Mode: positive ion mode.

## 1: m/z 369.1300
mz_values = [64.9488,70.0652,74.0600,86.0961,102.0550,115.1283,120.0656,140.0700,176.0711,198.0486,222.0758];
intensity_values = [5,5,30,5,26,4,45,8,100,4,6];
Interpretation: Formula candidates: C16H21N2O8+ 0.75. If right, neutral C16H20N2O8, [M+H]+. If C16H21N2O8+: main product ions: 222.0758 C11H12NO4+, 176.0711 C10H10NO2+, 140.0700 C7H10NO2+, 120.0656 C4H10NO3+, 102.0550 C4H8NO2+, 86.0961 C5H12N+, 74.0600 C3H8NO+, 70.0652 C4H8N+. RT 3.9 min.

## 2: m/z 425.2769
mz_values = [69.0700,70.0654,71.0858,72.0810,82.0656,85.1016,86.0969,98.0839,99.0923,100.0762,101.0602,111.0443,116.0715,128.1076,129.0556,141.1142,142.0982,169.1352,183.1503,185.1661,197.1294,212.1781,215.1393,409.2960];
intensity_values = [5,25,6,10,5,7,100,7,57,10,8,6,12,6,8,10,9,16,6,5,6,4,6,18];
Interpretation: Likely formula C21H36N4O5 ([M+H]+, ion C21H37N4O5+). This scan alone may not settle the call. RT 3.9 min.
Structure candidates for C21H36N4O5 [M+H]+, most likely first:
- CCC(C)C(N)C(=O)N1CCCC1C(=O)N1CCCC1C(=O)NC(C(=O)O)C(C)C (in silico) 9%
- CC(C)CC(N)C(=O)N1CCCC1C(=O)N1CCCC1C(=O)NC(C(=O)O)C(C)C (in silico) 5%
- other 86%
Peak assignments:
- 215.1393 = C10H19N2O3+
- 197.1294 = C10H17N2O2+
- 142.0982 = C6H12N3O+
- 141.1142 = C6H13N4+
- 128.1076 = C7H14NO+
- 116.0715 = C5H10NO2+
- 111.0443 = C6H7O2+
- 101.0602 = C5H9O2+
- 100.0762 = C5H10NO+
- 99.0923 = C5H11N2+
- 86.0969 = C5H12N+
- 85.1016 = C6H13+
- 82.0656 = C5H8N+
- 72.0810 = C4H10N+
- 71.0858 = C5H11+
- 70.0654 = C4H8N+
- 69.0700 = C5H9+

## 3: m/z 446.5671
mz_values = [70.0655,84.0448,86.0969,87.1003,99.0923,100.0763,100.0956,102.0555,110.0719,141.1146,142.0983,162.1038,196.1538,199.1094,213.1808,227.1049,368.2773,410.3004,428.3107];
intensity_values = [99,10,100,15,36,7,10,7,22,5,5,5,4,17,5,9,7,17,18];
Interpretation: Small ions: 102.0555 C4H8NO2+, 100.0763 C5H10NO+, 99.0923 C5H11N2+, 86.0969 C5H12N+, 84.0448 C4H6NO+, 70.0655 C4H8N+. RT 4.1 min.

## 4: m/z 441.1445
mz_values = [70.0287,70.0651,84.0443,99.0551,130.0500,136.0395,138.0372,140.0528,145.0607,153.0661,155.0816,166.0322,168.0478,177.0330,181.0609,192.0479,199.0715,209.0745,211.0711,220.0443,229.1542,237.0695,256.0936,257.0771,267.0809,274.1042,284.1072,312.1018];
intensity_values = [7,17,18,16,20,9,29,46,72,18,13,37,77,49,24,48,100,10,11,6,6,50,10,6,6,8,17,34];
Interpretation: Ion formula probably C18H25N4O7S+. RT 4.2 min.
Peak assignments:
- 312.1018 = C13H18N3O4S+
- 284.1072 = C12H18N3O3S+
- 274.1042 = C10H16N3O6+
- 267.0809 = C12H15N2O3S+
- 257.0771 = C10H13N2O6+
- 256.0936 = C10H14N3O5+
- 237.0695 = C11H13N2O2S+
- 229.1542 = C11H21N2O3+
- 220.0443 = C7H10NO7+
- 211.0711 = C9H11N2O4+
- 209.0745 = C10H13N2OS+
- 199.0715 = C8H11N2O4+
- 192.0479 = C10H10NOS+
- 181.0609 = C8H9N2O3+
- 168.0478 = C8H10NOS+
- 166.0322 = C8H8NOS+
- 155.0816 = C7H11N2O2+
- 153.0661 = C7H9N2O2+
- 145.0607 = C5H9N2O3+
- 140.0528 = C7H10NS+
- 138.0372 = C7H8NS+
- 136.0395 = C7H6NO2+
- 130.0500 = C5H8NO3+
- 99.0551 = C4H7N2O+
- 84.0443 = C4H6NO+
- 70.0651 = C4H8N+
- 70.0287 = C3H4NO+

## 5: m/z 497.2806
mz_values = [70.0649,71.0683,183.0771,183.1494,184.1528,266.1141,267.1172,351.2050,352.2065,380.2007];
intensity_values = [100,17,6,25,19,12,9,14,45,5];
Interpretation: Ion formula probably C23H38N5O7+. The selected precursor is its M+1 isotope peak. RT 4.2 min.

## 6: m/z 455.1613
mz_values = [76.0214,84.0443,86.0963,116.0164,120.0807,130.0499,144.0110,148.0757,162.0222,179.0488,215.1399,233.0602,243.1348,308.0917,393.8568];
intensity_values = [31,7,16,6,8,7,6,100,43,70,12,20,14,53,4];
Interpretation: Small ions: 130.0499 C5H8NO3+, 120.0807 C8H10N+, 86.0963 C5H12N+, 84.0443 C4H6NO+. Formula candidates: C17H32N2O8PS+ 0.09. RT 4.2 min.

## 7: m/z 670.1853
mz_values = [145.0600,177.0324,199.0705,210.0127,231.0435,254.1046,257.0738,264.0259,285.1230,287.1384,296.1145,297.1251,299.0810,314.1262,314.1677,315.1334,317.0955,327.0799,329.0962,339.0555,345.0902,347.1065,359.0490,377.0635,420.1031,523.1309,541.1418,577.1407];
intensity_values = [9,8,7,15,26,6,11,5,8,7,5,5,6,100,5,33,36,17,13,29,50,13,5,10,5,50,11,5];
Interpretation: Precursor loses C5H7NO3 to 541.1418. Small ions: 145.0600 C5H9N2O3+. RT 4.3 min.

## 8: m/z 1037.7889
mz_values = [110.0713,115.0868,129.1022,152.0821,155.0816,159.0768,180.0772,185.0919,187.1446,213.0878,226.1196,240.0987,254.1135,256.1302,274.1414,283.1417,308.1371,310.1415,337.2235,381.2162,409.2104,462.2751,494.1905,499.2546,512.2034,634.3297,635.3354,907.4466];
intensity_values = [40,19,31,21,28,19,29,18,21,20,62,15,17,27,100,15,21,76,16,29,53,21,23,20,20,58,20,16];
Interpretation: Small ions: 159.0768 C6H11N2O3+, 155.0816 C7H11N2O2+, 129.1022 C6H13N2O+, 115.0868 C5H11N2O+, 110.0713 C5H8N3+. RT 4.5 min.

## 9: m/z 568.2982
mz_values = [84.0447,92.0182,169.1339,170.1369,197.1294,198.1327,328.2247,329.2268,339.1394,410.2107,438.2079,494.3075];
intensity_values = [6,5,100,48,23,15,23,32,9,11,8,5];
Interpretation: Likely formula C26H41N5O9 ([M+H]+, ion C26H42N5O9+). This scan alone may not settle the call. RT 4.5 min.
Structure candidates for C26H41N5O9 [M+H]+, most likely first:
- CC(C)CC(NC(=O)C(NC(=O)C1CCCN1C(=O)C(CCC(=O)O)NC(=O)C1CCC(=O)N1)C(C)C)C(=O)O (in silico) 7%
- CCC(C)C(NC(=O)C(NC(=O)C1CCCN1C(=O)C(CCC(=O)O)NC(=O)C1CCC(=O)N1)C(C)C)C(=O)O (in silico) 3%
- other 90%
Peak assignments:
- 339.1394 = C12H23N2O9+
- 197.1294 = C10H17N2O2+
- 169.1339 = C9H17N2O+
- 84.0447 = C4H6NO+

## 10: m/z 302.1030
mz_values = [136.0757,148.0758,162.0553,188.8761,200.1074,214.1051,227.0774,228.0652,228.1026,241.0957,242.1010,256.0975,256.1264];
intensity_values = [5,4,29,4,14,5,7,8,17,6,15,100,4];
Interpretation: Likely formula C16H15NO5 ([M+H]+, ion C16H16NO5+). RT 4.6 min.
Peak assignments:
- 256.0975 = C15H14NO3+ (CH2O2 lost)
- 228.1026 = C14H14NO2+ (C2H2O3 lost)
- 228.0652 = C13H10NO3+ (C3H6O2 lost)
- 200.1074 = C13H14NO+
- 162.0553 = C9H8NO2+
- 148.0758 = C9H10NO+
- 136.0757 = C8H10NO+

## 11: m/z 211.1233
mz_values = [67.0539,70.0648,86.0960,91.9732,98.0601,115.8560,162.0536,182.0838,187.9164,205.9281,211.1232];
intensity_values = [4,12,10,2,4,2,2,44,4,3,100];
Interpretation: Tentatively 3-Amino-9-ethylcarbazole, CCn1c2ccccc2c2cc(N)ccc21 (C14H14N2, [M+H]+). RT 4.7 min.
Structure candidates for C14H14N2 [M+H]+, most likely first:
- 3-Amino-9-ethylcarbazole, CCn1c2ccccc2c2cc(N)ccc21 63%
- 1-propyl-9H-pyrido[3,4-b]indole, CCCc1nccc2c1[nH]c1ccccc12 27%
- other 10%
Peak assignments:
- 211.1232 = C14H15N2+ (precursor)
- 182.0838 = C12H10N2+•
- 70.0648 = C4H8N+
- 67.0539 = C5H7+

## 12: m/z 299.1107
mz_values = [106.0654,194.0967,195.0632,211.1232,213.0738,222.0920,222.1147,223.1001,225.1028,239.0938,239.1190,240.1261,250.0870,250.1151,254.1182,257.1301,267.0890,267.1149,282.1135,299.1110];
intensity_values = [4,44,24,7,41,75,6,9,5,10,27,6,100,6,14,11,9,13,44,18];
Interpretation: Ion formula C12H20NaO7+; adduct and structure open. This scan alone may not settle the call. Some main peaks are unassigned, so the spectrum may be mixed. RT 4.8 min.

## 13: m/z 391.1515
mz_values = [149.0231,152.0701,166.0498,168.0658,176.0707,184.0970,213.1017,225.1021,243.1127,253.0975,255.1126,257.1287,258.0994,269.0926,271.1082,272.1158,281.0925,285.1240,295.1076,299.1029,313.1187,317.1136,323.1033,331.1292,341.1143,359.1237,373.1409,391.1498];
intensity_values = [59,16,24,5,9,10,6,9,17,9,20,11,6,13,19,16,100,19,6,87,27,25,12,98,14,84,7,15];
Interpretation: Precursor loses CH4O to 359.1237, C2H4O2 to 331.1292. Formula candidates: C19H23N2O7+ 0.60. If right, neutral C19H22N2O7, [M+H]+. If C19H23N2O7+: fragments: 373.1409 C19H21N2O6+, 359.1237 C18H19N2O6+, 341.1143 C18H17N2O5+, 331.1292 C17H19N2O5+, 323.1033 C18H15N2O4+, 317.1136 C16H17N2O5+, 313.1187 C17H17N2O4+, 299.1029 C16H15N2O4+, 295.1076 C17H15N2O3+, 285.1240 C16H17N2O3+, 281.0925 C16H13N2O3+, 271.1082 C15H15N2O3+, 269.0926 C15H13N2O3+, 257.1287 C15H17N2O2+, 255.1126 C15H15N2O2+, 253.0975 C15H13N2O2+, 243.1127 C14H15N2O2+, 225.1021 C14H13N2O+, 213.1017 C13H13N2O+, 184.0970 C9H14NO3+, 176.0707 C10H10NO2+, 168.0658 C8H10NO3+, 166.0498 C8H8NO3+, 152.0701 C8H10NO2+, 149.0231 C8H5O3+. RT 4.8 min.

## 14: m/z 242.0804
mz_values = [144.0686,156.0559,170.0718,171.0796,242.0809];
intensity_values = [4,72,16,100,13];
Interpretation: No confident match or formula. RT 4.9 min.

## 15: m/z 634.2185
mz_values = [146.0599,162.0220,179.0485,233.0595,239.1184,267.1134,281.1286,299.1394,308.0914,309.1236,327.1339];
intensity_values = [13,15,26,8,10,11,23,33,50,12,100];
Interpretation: Ion formula probably C28H36N5O10S+. Class: Carboxylic acids and derivatives. RT 5.0 min.
Peak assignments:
- 267.1134 = C16H15N2O2+
- 162.0220 = C5H8NO3S+
- 146.0599 = C9H8NO+

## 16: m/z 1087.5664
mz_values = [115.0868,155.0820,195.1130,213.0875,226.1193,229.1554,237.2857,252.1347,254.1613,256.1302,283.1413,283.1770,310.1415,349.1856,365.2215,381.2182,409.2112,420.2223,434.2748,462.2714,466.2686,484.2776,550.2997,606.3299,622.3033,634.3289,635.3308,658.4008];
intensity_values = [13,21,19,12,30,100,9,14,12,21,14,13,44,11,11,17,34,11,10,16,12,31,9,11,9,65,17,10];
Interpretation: Small ions: 115.0868 C5H11N2O+. RT 5.0 min.

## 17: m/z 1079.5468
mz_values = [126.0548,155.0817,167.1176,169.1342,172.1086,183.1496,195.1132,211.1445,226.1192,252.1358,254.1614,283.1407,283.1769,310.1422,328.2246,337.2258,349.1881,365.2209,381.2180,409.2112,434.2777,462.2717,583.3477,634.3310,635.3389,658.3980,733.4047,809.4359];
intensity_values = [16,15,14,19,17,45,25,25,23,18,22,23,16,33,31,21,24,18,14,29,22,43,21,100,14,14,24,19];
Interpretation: Small ions: 169.1342 C9H17N2O+, 155.0817 C7H11N2O2+, 126.0548 C6H8NO2+. RT 5.2 min.

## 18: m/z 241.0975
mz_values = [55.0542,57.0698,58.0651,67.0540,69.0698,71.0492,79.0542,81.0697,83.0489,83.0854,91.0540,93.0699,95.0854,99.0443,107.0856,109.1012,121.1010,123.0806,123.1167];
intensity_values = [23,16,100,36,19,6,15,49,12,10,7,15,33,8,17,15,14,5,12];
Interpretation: Ion formula probably C14H13N2O2+. RT 5.5 min.

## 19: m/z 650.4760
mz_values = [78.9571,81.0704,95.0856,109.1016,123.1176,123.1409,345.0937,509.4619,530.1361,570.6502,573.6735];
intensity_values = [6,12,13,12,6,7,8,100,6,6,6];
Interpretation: Ion formula C34H69NO8P+; adduct and structure open. This scan alone may not settle the call. RT 5.5 min.

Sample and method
Organism or sample type: Burkholderia
MS platform: Orbitrap ID-X
Sample: medium: M20; method: Orbitrap ID-X LC-MS/MS; extract: methanol pellet extraction
Study: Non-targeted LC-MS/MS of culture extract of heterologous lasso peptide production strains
